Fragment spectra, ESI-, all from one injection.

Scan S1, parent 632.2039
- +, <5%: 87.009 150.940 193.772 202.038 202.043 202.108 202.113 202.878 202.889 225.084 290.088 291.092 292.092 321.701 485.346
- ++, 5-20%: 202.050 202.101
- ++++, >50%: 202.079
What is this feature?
Likely Glycan 3'-Sialyllactose, CC(=O)NC1C(O)CC(OC2C(O)C(CO)OC(OC3C(CO)OC(O)C(O)C3O)C2O)(C(=O)O)OC1C(O)C(O)CO or a close isomer (C23H39NO19, [M-H]-). tR 3.2 min. Energy setting: 25.
Chance of each structure for C23H39NO19 [M-H]-: Glycan 3'-Sialyllactose, CC(=O)NC1C(O)CC(OC2C(O)C(CO)OC(OC3C(CO)OC(O)C(O)C3O)C2O)(C(=O)O)OC1C(O)C(O)CO: 28% | Glycan 6'-Sialyllactose, CC(=O)NC1C(O)CC(OCC2OC(OC3C(CO)OC(O)C(O)C3O)C(O)C(O)C2O)(C(=O)O)OC1C(O)C(O)CO: 18% | CC(=O)NC1C(O)CC(OC2C(CO)OC(OC3C(CO)OC(O)C(O)C3O)C(O)C2O)(C(=O)O)OC1C(O)C(O)CO: 18% | CC(=O)NC1C(O)CC(OCC2OC(OC(C(O)CO)C(O)C(O)C=O)C(O)C(O)C2O)(C(=O)O)OC1C(O)C(O)CO: 14% | CC(=O)NC1C(O)CC(OCC2OC(O)C(O)C(O)C2OC2OC(CO)C(O)C(O)C2O)(C(=O)O)OC1C(O)C(O)CO: 5% | other: 17%
Fragment ions: m/z 290.088 C11H16NO8- | m/z 202.050 C11H8NO3-

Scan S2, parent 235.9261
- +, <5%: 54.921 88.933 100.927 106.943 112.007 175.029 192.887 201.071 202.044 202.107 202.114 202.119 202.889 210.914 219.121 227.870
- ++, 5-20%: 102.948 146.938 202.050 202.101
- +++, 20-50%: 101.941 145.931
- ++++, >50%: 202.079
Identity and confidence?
Likely inorganic or metal-containing ion. tR 3.3 min. Energy setting: 25.

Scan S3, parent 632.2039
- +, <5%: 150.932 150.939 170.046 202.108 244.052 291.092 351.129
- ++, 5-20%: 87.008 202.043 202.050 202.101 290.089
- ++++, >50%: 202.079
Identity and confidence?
Likely Glycan 3'-Sialyllactose, CC(=O)NC1C(O)CC(OC2C(O)C(CO)OC(OC3C(CO)OC(O)C(O)C3O)C2O)(C(=O)O)OC1C(O)C(O)CO or a close isomer (C23H39NO19, [M-H]-). tR 3.3 min. Energy setting: 25.
Chance of each structure for C23H39NO19 [M-H]-: Glycan 3'-Sialyllactose, CC(=O)NC1C(O)CC(OC2C(O)C(CO)OC(OC3C(CO)OC(O)C(O)C3O)C2O)(C(=O)O)OC1C(O)C(O)CO: 28% | Glycan 6'-Sialyllactose, CC(=O)NC1C(O)CC(OCC2OC(OC3C(CO)OC(O)C(O)C3O)C(O)C(O)C2O)(C(=O)O)OC1C(O)C(O)CO: 18% | CC(=O)NC1C(O)CC(OC2C(CO)OC(OC3C(CO)OC(O)C(O)C3O)C(O)C2O)(C(=O)O)OC1C(O)C(O)CO: 18% | CC(=O)NC1C(O)CC(OCC2OC(OC(C(O)CO)C(O)C(O)C=O)C(O)C(O)C2O)(C(=O)O)OC1C(O)C(O)CO: 14% | CC(=O)NC1C(O)CC(OCC2OC(O)C(O)C(O)C2OC2OC(CO)C(O)C(O)C2O)(C(=O)O)OC1C(O)C(O)CO: 5% | other: 17%
Fragment ions: m/z 202.050 C11H8NO3- | m/z 87.008 C3H3O3-

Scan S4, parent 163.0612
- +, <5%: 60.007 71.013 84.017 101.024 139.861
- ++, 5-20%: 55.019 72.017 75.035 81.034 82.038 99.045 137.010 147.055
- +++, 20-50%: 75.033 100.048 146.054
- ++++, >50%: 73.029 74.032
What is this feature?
Composition C6H11O5-; not identified further. Much of the strong signal is not assigned to this ion. tR 3.4 min. Energy setting: 25.

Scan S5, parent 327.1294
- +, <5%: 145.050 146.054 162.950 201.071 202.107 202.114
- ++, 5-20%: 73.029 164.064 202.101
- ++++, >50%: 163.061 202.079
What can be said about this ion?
Composition C12H23O10-; not identified further. Much of the strong signal is not assigned to this ion. tR 3.4 min. Energy setting: 25.

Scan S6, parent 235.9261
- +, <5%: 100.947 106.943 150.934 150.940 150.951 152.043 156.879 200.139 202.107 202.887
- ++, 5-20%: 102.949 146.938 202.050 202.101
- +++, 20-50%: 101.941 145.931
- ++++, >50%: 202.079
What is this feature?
Likely inorganic or metal-containing ion. tR 3.5 min. Energy setting: 25.

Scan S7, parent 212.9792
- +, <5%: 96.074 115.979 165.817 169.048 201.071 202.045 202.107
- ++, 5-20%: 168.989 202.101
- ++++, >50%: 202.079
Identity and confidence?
Composition C4F7O2-; not identified further. Much of the strong signal is not assigned to this ion. tR 3.6 min. Energy setting: 25.

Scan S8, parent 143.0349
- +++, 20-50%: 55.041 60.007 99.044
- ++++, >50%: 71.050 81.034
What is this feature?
Likely formula C6H8O4 ([M-H]-, ion C6H7O4-). tR 3.6 min. Energy setting: 25.
Chance of each structure for C6H8O4 [M-H]-: Allylmalonic acid, C=CCC(C(=O)O)C(=O)O: 7% | 4,6-dioxohexanoic acid, O=CCC(=O)CCC(=O)O: 6% | 2,5-dioxohexanoic acid, CC(=O)CCC(=O)C(=O)O (in silico): 3% | other: 84%
Fragment ions: m/z 99.044 C5H7O2- (CO2 lost) | m/z 81.034 C5H5O- (CH2O3 lost) | m/z 71.050 C4H7O- (C2O3 lost)

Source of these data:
Sample origin: Homo sapiens
Acquired on: Thermo Fisher Scientific Orbitrap Fusion
Clinical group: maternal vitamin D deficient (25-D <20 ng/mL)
Extract: methanol
Material: infant stool
Sample metadata: vitamin d status: Low; chromatography: Reversed phase; Phenomenex Luna C18 (100 mm x 1 mm, 3-micron, 100 angstrom Pore); sample source: Infant Stool MS Ionization
Title: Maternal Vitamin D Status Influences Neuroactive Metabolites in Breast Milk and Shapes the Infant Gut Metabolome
